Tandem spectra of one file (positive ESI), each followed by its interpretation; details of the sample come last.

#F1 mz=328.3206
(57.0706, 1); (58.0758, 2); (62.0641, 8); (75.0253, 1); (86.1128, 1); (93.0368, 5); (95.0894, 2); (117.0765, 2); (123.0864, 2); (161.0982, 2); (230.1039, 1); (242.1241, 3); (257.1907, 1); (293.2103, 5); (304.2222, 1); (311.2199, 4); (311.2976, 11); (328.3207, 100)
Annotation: Ion formula C20H42NO2+; adduct and structure open. Retention 3.3 min.

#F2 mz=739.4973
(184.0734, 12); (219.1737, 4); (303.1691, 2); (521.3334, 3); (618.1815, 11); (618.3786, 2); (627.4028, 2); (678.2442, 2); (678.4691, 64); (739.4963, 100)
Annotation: Tentatively Cc1c(C)c2c(c(C)c1OC1OC(COC3OC(C)C(O)C(O)C3O)C(O)C(O)C1O)CCC(C)(CCCC(C)CCCC(C)CCCC(C)C)O2 or a related isomer (C41H70O11, [M+H]+). A better scan would help confirm this. Retention 3.1 min.
Candidates for C41H70O11 [M+H]+, with the chance of each: 0.51 Cc1c(C)c2c(c(C)c1OC1OC(COC3OC(C)C(O)C(O)C3O)C(O)C(O)C1O)CCC(C)(CCCC(C)CCCC(C)CCCC(C)C)O2 | 0.49 other
Peak assignments: m/z 184.0734 C9H12O4+• | m/z 219.1737 C15H23O+ | m/z 521.3334 C26H49O10+ | m/z 678.4691 C39H66O9+• | m/z 739.4963 C41H71O11+ precursor

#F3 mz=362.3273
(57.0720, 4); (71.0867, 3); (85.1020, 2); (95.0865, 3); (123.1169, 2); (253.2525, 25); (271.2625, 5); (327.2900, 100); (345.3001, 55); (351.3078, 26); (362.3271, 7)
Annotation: Likely the lipid MG 17:0 (C20H40O4, [M+NH4]+). Retention 3.2 min.
Peak assignments: m/z 253.2525 C17H33O+ | m/z 271.2625 C17H35O2+ loss of C3H9NO2 | m/z 327.2900 C20H39O3+ loss of H2O + NH3 | m/z 345.3001 C20H41O4+ loss of NH3 | m/z 362.3271 C20H44NO4+ precursor

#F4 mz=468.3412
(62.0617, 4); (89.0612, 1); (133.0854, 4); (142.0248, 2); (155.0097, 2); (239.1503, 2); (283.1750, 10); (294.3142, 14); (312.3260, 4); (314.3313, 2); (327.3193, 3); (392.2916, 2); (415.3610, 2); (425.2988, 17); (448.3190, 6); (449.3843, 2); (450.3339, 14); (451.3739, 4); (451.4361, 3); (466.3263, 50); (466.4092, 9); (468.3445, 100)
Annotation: Formula candidates: C25H46N3O5+ 0.19. Retention 3.0 min.

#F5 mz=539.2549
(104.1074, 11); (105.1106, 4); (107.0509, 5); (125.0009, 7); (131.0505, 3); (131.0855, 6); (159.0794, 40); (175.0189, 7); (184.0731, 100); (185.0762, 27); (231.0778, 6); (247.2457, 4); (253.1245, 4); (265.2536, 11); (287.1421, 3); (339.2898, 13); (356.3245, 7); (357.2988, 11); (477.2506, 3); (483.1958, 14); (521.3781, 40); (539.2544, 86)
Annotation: Small ions: 131.0855 C10H11+, 104.1074 C5H14NO+. Retention 3.0 min.

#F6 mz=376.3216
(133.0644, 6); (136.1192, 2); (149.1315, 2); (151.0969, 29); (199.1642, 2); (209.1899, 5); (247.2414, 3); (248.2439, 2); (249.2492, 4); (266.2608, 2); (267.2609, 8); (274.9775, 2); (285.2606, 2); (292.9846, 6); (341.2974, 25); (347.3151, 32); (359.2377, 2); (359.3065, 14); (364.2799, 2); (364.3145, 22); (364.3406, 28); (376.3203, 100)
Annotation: Ion formula probably C24H42NO2+. Retention 2.8 min.

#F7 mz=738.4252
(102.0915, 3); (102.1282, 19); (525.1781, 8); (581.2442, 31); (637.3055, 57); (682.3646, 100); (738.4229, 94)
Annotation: Losses from the precursor: C4H8 to 682.3646. Small ions: 102.1282 C6H16N+. Retention 2.7 min.

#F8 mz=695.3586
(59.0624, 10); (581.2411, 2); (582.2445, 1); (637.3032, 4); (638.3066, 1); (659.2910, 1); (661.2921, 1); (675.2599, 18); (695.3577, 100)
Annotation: Ion formula probably C35H57N2O8P2+. Another ion of the same compound would help confirm this. Retention 2.7 min.

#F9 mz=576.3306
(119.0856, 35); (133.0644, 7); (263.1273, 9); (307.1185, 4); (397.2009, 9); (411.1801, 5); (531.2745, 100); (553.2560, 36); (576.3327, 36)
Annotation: Losses from the precursor: C2H7N to 531.2745. Small ions: 119.0856 C9H11+. Retention 3.0 min.

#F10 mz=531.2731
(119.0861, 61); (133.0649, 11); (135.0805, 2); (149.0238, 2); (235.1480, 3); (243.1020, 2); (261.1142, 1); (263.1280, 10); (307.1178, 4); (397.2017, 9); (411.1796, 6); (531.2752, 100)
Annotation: Small ions: 119.0861 C9H11+. Formula candidates: C26H44O9P+ 0.49. Retention 2.9 min.

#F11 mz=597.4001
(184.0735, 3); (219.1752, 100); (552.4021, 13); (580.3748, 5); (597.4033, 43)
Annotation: Ion formula probably C34H53N4O5+. Another ion of the same compound would help confirm this. Retention 3.2 min.
Peak assignments: m/z 219.1752 C15H23O+ | m/z 552.4021 C33H52N4O3+• | m/z 580.3748 C34H50N3O5+ loss of NH3 | m/z 597.4033 C34H53N4O5+ precursor

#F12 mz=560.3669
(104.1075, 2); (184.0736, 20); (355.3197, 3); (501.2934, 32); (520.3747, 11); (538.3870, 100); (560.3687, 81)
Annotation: Ion formula C27H56NNaO7P+; adduct and structure open. Retention 2.9 min.

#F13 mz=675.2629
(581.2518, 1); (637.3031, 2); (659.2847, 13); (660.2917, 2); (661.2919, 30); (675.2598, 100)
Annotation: Ion formula probably C33H50KO8P2+. Another ion of the same compound would help confirm this. Retention 2.7 min.

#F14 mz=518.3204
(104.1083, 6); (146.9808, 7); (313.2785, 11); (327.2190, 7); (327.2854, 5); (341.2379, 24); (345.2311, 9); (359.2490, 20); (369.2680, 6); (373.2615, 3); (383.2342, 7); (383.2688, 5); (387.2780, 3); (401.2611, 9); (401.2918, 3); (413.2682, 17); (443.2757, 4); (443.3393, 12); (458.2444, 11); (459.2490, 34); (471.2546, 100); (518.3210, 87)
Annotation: Ion formula C24H50NNaO7P+; adduct and structure open. A better scan would help confirm this. Retention 3.2 min.

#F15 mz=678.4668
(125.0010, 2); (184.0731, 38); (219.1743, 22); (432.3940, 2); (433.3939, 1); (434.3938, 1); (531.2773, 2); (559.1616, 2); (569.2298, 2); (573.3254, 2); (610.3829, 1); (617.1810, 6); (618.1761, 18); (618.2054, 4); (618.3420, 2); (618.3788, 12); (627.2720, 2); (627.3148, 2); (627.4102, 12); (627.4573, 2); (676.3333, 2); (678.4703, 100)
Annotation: Ion formula probably C35H69NO9P+. A better scan would help confirm this. Retention 3.1 min.
Peak assignments: m/z 184.0731 C5H15NO4P+ | m/z 219.1743 C15H23O+ | m/z 678.4703 C35H69NO9P+ precursor

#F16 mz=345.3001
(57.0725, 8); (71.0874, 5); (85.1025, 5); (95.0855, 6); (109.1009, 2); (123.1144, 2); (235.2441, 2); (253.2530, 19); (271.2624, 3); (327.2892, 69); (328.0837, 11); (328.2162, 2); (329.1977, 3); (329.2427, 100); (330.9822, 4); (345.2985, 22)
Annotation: Ion formula probably C20H41O4+. A better scan would help confirm this. Much of the strong signal is not assigned to this ion. Retention 3.2 min.

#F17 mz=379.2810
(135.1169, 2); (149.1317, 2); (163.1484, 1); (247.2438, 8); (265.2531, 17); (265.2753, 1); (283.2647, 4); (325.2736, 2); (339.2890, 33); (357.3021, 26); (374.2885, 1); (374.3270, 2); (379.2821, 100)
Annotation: Ion formula probably C21H40NaO4+. Retention 2.9 min.
Peak assignments: m/z 135.1169 C10H15+ | m/z 149.1317 C11H17+ | m/z 265.2531 C18H33O+ | m/z 283.2647 C18H35O2+ loss of C3H5NaO2 | m/z 379.2821 C21H40NaO4+ precursor

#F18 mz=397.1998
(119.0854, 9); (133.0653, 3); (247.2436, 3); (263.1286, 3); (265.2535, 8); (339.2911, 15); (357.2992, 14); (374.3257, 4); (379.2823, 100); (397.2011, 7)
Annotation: Ion formula probably C24H29O5+. A better scan would help confirm this. Much of the strong signal is not assigned to this ion. Retention 2.9 min.

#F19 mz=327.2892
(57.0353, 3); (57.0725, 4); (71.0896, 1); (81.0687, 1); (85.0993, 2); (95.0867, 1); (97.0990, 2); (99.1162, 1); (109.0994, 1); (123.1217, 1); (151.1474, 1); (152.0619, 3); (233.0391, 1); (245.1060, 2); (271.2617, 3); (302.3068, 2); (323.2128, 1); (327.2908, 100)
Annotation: Ion formula probably C20H39O3+. Retention 3.2 min.

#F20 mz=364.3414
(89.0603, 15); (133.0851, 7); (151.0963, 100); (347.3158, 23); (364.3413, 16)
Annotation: Likely 2-[2-(2-tetradecoxyethoxy)ethoxy]ethanol, CCCCCCCCCCCCCCOCCOCCOCCO or a close isomer (C20H42O4, [M+NH4]+). Retention 2.8 min.
Candidates for C20H42O4 [M+NH4]+, with the chance of each: 0.72 2-[2-(2-tetradecoxyethoxy)ethoxy]ethanol, CCCCCCCCCCCCCCOCCOCCOCCO | 0.28 other
Peak assignments: m/z 151.0963 C6H15O4+ | m/z 347.3158 C20H43O4+ loss of NH3 | m/z 364.3413 C20H46NO4+ precursor

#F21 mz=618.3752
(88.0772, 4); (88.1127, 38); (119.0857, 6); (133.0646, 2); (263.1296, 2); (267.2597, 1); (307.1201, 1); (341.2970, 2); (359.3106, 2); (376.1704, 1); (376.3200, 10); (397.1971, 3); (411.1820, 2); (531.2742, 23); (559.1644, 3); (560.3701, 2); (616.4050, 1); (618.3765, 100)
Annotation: Small ions: 119.0857 C9H11+, 88.1127 C5H14N+. Retention 2.8 min.

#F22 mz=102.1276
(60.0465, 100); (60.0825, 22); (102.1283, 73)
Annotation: Ion formula probably C6H16N+. Much of the strong signal is not assigned to this ion. Retention 3.0 min.

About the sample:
Organism: Mus musculus
Time: 10 months
Treatment: maternal Western diet plus BPA
Material: plasma
Data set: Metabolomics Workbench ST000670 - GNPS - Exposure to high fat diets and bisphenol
